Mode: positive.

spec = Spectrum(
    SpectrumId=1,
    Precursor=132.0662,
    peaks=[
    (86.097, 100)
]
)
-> Ion formula probably C5H10NO3+. A better scan would help confirm this. Some main peaks are unassigned, so the spectrum may be mixed. The spectrum may be mixed. It comes off at 1.9 min. CE 35.

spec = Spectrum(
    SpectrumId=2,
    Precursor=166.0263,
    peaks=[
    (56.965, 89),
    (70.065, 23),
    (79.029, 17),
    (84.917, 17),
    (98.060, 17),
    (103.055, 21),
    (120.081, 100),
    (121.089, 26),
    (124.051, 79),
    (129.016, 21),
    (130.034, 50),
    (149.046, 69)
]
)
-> Ion formula probably C6H9KNO2+. This ion alone may not settle the call. Some main peaks are unassigned, so the spectrum may be mixed. It comes off at 1.9 min. CE 35.

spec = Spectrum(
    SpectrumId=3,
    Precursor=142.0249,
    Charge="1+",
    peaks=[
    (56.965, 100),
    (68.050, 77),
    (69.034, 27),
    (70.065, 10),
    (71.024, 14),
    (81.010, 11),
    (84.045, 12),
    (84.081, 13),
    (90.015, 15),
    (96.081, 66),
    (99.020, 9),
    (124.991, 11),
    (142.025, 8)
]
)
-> Ion formula probably C4H4N3O3+. A better scan would help confirm this. Some main peaks are unassigned, so the spectrum may be mixed. It comes off at 1.9 min. CE 35.

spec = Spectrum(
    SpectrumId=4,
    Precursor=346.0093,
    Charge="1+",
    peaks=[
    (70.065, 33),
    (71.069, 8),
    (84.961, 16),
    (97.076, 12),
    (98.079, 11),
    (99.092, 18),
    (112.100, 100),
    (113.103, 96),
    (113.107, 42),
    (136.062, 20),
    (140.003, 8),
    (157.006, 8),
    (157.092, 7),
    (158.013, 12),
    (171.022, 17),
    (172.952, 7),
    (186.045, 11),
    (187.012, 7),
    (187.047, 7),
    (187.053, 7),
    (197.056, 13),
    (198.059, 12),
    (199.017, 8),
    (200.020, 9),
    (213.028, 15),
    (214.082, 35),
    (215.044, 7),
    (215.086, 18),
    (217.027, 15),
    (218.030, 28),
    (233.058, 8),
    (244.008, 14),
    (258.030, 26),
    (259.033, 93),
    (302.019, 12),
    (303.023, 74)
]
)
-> Mass differences fit CO2 to 302.019. Low-mass fragments fit 136.062 C5H6N5+, 113.107 C6H13N2+, 99.092 C5H11N2+, 97.076 C5H9N2+, 70.065 C4H8N+. Commonly read as 136.062 (protonated adenine), 70.065 (proline immonium), though other structures fit. It comes off at 2.0 min. CE 35.

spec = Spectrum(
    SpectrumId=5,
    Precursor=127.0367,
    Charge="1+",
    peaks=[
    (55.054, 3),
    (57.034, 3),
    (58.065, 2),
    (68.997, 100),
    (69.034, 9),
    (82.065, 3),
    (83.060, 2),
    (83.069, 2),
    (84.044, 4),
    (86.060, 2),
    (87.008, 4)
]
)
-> Ion formula C4H8NaO3+; adduct and structure open. This ion alone may not settle the call. It comes off at 2.0 min. CE 35.

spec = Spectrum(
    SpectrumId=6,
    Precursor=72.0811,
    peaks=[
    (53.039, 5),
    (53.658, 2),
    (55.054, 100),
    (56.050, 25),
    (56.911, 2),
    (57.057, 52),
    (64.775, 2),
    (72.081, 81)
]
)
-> Likely formula C4H9N ([M+H]+, ion C4H10N+). It comes off at 2.1 min. CE 35.
Peak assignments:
  55.054: C4H7+ loss of NH3
  56.050: C3H6N+ loss of CH4
  72.081: C4H10N+ precursor

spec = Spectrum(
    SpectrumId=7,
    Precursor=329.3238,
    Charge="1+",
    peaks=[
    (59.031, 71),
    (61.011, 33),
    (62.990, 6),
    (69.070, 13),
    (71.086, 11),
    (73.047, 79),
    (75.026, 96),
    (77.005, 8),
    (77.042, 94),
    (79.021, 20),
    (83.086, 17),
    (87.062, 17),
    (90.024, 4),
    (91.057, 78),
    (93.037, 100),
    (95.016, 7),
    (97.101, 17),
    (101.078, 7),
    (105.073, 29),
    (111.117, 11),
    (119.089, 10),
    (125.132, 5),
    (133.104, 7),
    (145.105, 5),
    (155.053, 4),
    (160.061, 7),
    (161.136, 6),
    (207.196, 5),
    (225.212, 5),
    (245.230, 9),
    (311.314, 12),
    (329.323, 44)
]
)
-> Mass differences fit H2O to 311.314. Low-mass fragments fit 125.132 C9H17+, 111.117 C8H15+, 97.101 C7H13+, 83.086 C6H11+, 71.086 C5H11+, 69.070 C5H9+. It comes off at 2.1 min. CE 35.

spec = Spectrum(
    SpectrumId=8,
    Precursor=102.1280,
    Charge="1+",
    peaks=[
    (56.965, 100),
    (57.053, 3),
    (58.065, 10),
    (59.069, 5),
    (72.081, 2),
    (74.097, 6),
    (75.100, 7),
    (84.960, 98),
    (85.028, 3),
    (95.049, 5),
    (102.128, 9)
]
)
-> Ion formula C6H16N+; adduct and structure open. Some main peaks are unassigned, so the spectrum may be mixed. It comes off at 2.1 min. CE 35.

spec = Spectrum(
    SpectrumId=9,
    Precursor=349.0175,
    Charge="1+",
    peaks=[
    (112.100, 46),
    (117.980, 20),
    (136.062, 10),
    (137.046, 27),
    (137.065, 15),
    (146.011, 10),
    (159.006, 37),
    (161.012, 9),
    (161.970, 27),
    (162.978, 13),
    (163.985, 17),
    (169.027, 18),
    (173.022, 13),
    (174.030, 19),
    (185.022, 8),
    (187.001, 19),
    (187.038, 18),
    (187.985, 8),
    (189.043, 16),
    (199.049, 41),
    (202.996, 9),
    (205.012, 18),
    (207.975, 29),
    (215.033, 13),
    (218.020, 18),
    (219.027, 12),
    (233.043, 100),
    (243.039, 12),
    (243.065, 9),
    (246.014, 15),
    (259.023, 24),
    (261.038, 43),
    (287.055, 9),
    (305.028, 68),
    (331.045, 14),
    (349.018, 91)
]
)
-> Mass differences fit CO2 to 305.028. Low-mass fragments fit 137.046 C5H5N4O+, 136.062 C5H6N5+. It comes off at 2.2 min. CE 35.

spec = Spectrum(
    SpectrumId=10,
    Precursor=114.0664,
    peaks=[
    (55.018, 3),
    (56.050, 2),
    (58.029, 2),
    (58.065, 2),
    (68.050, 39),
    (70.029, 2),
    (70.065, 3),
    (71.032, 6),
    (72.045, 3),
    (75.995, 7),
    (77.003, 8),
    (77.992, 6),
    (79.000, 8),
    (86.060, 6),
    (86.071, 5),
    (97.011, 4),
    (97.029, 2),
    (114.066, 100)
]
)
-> Likely formula C4H7N3O ([M+H]+, ion C4H8N3O+). It comes off at 2.2 min. CE 35.

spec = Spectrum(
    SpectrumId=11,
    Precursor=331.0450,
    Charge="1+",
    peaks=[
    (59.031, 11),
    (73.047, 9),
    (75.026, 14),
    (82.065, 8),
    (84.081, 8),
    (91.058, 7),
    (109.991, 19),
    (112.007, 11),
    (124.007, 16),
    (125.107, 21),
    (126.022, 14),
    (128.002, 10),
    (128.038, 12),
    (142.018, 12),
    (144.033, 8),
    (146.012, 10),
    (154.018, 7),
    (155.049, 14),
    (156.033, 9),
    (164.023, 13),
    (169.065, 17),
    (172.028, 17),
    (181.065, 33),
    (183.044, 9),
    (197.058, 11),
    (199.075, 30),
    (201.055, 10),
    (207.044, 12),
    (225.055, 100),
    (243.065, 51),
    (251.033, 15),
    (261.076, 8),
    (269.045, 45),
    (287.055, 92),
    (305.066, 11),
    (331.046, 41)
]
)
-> Probably not a sample metabolite as such: calcium adduct ion, CaC10H15N2O8+. It comes off at 2.2 min. CE 35.

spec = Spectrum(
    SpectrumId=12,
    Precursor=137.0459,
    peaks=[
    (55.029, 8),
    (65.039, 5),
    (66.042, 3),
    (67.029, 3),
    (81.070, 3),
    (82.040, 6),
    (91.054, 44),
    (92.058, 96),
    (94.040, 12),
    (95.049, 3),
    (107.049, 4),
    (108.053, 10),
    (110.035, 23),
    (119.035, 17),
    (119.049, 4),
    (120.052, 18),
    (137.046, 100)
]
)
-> Likely formula C5H4N4O ([M+H]+, ion C5H5N4O+). The spectrum may be mixed. It comes off at 2.2 min. CE 35.

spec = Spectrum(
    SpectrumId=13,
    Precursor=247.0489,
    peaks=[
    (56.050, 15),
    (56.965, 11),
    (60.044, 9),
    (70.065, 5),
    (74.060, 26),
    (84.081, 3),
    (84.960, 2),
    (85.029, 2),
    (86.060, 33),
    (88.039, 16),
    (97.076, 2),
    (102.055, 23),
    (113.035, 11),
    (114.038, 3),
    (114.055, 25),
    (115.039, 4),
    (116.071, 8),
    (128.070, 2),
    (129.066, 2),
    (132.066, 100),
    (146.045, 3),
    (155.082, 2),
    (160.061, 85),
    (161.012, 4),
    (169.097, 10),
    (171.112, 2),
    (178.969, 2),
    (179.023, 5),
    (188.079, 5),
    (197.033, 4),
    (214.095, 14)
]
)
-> Low-mass fragments fit 160.061 C6H10NO4+, 132.066 C5H10NO3+, 116.071 C5H10NO2+, 114.055 C5H8NO2+, 113.035 C4H5N2O2+, 102.055 C4H8NO2+, 88.039 C3H6NO2+, 86.060 C4H8NO+, 74.060 C3H8NO+, 70.065 C4H8N+, 60.044 C2H6NO+, 56.050 C3H6N+. The spectrum may be mixed. It comes off at 2.2 min. CE 35.

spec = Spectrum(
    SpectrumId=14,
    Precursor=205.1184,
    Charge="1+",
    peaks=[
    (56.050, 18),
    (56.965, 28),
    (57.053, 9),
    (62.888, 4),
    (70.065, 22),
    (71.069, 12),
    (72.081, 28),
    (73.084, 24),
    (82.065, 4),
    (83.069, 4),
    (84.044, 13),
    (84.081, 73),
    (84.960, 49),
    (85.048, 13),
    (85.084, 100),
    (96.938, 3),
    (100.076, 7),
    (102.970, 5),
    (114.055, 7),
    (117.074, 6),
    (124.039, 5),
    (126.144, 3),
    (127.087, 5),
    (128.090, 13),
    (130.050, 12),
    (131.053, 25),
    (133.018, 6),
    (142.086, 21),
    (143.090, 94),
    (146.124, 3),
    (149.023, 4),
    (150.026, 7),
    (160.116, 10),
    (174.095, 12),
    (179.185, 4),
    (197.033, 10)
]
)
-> Ion formula probably C8H17N2O4+. Some main peaks are unassigned, so the spectrum may be mixed. It comes off at 2.3 min. CE 35.

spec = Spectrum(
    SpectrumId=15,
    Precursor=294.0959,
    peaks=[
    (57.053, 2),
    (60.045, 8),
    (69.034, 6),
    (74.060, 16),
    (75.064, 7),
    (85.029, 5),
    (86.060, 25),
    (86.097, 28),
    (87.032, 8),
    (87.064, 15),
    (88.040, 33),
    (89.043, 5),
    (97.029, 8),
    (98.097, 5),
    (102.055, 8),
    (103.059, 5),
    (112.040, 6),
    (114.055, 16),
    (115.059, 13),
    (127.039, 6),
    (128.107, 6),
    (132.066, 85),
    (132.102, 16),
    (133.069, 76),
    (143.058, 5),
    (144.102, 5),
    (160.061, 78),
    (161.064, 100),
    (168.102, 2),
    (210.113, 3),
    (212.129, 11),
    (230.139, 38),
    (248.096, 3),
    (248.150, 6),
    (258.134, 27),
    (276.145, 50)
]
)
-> Low-mass fragments fit 160.061 C6H10NO4+, 132.102 C6H14NO2+, 132.066 C5H10NO3+, 128.107 C7H14NO+, 127.039 C6H7O3+, 114.055 C5H8NO2+, 112.040 C5H6NO2+, 102.055 C4H8NO2+, 98.097 C6H12N+, 97.029 C5H5O2+, 88.040 C3H6NO2+, 86.097 C5H12N+, 86.060 C4H8NO+, 85.029 C4H5O2+, 74.060 C3H8NO+, 69.034 C4H5O+, 60.045 C2H6NO+. Commonly read as 86.097 (leucine or isoleucine immonium), though other structures fit. The spectrum may be mixed. It comes off at 2.3 min. CE 35.

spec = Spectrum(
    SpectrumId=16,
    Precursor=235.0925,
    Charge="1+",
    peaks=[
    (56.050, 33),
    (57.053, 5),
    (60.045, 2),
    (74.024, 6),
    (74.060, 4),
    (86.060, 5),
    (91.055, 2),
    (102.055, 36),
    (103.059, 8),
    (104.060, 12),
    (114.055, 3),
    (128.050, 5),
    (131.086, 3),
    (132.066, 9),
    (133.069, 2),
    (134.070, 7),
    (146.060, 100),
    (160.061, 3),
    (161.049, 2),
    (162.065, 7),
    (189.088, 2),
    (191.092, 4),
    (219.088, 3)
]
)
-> Ion formula C8H15N2O6+; adduct and structure open. Some main peaks are unassigned, so the spectrum may be mixed. It comes off at 2.4 min. CE 35.

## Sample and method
Mass spectrometer: Thermo Orbitrap ID-X tribrid
Study design: Plasma metabolomics of adult COVID-19 patients to find metabolite changes linked to disease severity (non-severe outpatients versus severe hospitalized patients).
Run details: run type: pooled QC; chromatography: Reversed phase; Thermo Accucore C18 (100 2.1mm, 2.6um); material: Blood (plasma)
Study: Metabolomics of COVID patients
Repository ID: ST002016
